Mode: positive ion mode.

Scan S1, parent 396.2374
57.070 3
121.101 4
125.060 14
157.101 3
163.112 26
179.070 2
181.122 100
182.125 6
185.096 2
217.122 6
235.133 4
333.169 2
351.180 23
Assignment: Precursor loses C2H7N to 351.180. Fragments: 181.122 C11H17O2+, 163.112 C11H15O+. Ion C21H34NO6+, likely [M+NH4]+ of C21H30O6; structure open. Observed at 174 s.

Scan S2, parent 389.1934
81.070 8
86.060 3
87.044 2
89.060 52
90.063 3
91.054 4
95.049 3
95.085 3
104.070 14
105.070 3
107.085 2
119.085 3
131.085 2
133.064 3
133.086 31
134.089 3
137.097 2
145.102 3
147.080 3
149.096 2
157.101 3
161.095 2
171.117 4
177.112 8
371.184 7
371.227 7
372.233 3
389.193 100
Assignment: Precursor loses H2O to 371.184. Best ion formula, uncertain: C20H30NaO6+. This scan alone may not settle the call. Observed at 174 s.

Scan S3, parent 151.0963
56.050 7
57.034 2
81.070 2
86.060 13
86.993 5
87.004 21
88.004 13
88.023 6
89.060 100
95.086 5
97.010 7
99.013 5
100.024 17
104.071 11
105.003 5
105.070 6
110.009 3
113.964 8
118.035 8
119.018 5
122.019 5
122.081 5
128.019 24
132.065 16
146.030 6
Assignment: Likely Triethylene glycol, OCCOCCOCCO (C6H14O4, [M+H]+). Some main peaks are unassigned, so the spectrum may be mixed. Observed at 176 s.

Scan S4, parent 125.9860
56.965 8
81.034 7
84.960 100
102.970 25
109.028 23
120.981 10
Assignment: Reads as calcium adduct ion (CaC3H4NO2+). Observed at 173 s.

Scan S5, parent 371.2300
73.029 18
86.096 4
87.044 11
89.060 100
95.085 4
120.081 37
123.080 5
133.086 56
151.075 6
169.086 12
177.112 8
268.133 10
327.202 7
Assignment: By mass alone: 120.081 C8H10N+, 89.060 C4H9O2+, 73.029 C3H5O2+. Possible markers: 120.081 (phenylalanine immonium), 89.060 (polyethylene glycol unit). Observed at 171 s.

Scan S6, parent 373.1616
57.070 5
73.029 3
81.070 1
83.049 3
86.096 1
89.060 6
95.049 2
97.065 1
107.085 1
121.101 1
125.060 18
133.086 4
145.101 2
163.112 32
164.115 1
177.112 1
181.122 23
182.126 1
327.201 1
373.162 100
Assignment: Best ion formula, uncertain: C19H26NaO6+. This ion alone may not settle the call. Observed at 175 s.

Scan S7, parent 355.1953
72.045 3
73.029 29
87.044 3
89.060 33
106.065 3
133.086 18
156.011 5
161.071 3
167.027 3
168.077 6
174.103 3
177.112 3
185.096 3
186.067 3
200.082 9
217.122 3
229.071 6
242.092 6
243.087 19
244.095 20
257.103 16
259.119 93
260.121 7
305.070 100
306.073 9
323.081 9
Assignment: The ion is C15H31O9+. Likely class: Carboxylic acids and derivatives. Observed at 175 s.

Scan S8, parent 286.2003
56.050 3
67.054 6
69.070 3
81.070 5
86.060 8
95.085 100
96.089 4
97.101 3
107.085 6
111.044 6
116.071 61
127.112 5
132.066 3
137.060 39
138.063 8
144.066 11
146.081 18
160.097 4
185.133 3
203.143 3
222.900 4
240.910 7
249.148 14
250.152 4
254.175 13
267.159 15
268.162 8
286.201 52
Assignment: Precursor loses CH4O to 254.175. Best ion formula, uncertain: C15H28NO4+. Observed at 181 s.

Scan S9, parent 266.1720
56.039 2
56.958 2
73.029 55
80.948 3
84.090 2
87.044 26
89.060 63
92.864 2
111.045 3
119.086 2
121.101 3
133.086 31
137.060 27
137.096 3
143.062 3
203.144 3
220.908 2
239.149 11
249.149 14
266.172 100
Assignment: By mass alone: 89.060 C4H9O2+, 87.044 C4H7O2+, 73.029 C3H5O2+. Possible markers: 89.060 (polyethylene glycol unit). Ranked ion formulas (unconfirmed): C13H25NNaO3+ (score 0.16, explains 72%). Observed at 183 s.

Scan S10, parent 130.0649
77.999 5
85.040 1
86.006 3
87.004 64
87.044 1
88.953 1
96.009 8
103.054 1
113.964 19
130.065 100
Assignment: Best ion formula, uncertain: C9H8N+. May be an in-source fragment. Observed at 182 s.

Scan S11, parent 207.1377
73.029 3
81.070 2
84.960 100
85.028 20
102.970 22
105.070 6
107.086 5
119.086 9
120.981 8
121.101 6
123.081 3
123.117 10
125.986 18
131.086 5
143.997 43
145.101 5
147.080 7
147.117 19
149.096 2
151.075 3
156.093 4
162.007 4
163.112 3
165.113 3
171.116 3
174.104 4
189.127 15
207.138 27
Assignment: Precursor loses H2O to 189.127, C2H4O2 to 147.117. Fragments: 189.127 C13H17O+, 147.117 C11H15+, 85.028 C4H5O2+. Ion C13H19O2+, likely [M+H]+ of C13H18O2; structure open. Some main peaks are unassigned, so the spectrum may be mixed. Observed at 179 s.

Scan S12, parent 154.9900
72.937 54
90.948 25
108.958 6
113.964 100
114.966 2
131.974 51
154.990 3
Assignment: Reads as inorganic or metal-containing ion. Observed at 173 s.

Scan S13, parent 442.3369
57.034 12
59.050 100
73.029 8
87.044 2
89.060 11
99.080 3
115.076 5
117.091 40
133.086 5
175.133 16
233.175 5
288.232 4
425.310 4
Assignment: Likely PPG (7), CC(O)COC(C)COC(C)COC(C)COC(C)COC(C)COC(C)CO (C21H44O8, [M+NH4]+). Observed at 180 s.
Possible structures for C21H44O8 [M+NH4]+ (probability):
85% PPG (7), CC(O)COC(C)COC(C)COC(C)COC(C)COC(C)COC(C)CO
3% CC(O)COCC(C)OCC(C)OCC(C)OCC(C)OCC(C)OCC(C)O
12% not listed

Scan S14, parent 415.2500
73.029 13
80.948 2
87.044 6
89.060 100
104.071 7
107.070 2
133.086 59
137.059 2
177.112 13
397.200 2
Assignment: By mass alone: 104.071 C4H10NO2+, 89.060 C4H9O2+, 73.029 C3H5O2+. Possible markers: 89.060 (polyethylene glycol unit). Observed at 177 s.

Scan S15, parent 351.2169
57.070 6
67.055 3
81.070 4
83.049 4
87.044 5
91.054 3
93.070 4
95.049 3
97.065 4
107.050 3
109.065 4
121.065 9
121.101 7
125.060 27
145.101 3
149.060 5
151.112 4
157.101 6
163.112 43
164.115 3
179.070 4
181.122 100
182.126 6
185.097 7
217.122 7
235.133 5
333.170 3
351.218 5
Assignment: The ion is C20H31O5+. This scan alone may not settle the call. Observed at 173 s.

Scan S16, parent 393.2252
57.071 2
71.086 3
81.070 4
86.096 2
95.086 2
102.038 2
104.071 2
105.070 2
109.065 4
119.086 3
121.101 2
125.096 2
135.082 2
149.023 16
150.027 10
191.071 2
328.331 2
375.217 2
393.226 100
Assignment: Precursor loses H2O to 375.217. By mass alone: 119.086 C9H11+, 81.070 C6H9+, 71.086 C5H11+. Observed at 175 s.

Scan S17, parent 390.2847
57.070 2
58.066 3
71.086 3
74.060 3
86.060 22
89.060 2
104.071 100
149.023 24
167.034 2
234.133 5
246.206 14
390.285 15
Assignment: Best ion formula, uncertain: C20H40NO6+. This scan alone may not settle the call. Observed at 171 s.

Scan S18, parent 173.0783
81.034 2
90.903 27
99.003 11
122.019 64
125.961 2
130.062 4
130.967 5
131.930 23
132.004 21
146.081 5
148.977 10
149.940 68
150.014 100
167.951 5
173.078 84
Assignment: The ion is C6H14NaO4+. This ion alone may not settle the call. Some main peaks are unassigned, so the spectrum may be mixed. Observed at 173 s.

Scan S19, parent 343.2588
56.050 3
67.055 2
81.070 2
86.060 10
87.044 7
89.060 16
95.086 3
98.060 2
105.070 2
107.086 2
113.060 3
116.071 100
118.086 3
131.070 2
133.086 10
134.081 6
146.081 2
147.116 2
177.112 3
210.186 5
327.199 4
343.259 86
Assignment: By mass alone: 116.071 C5H10NO2+, 89.060 C4H9O2+, 86.060 C4H8NO+. Possible markers: 89.060 (polyethylene glycol unit). Ranked ion formulas (unconfirmed): C18H35N2O4+ (score 0.63, explains 96%). Top candidate: [M+H]+ of C18H34N2O4. Observed at 176 s.

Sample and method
Source given for the study: environmental samples
Mass spectrometer: Q Exactive
Preparation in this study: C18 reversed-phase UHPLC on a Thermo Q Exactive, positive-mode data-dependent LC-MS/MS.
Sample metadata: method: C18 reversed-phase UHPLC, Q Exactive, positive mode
Dataset: EMP 500 Metabolomics
Keywords: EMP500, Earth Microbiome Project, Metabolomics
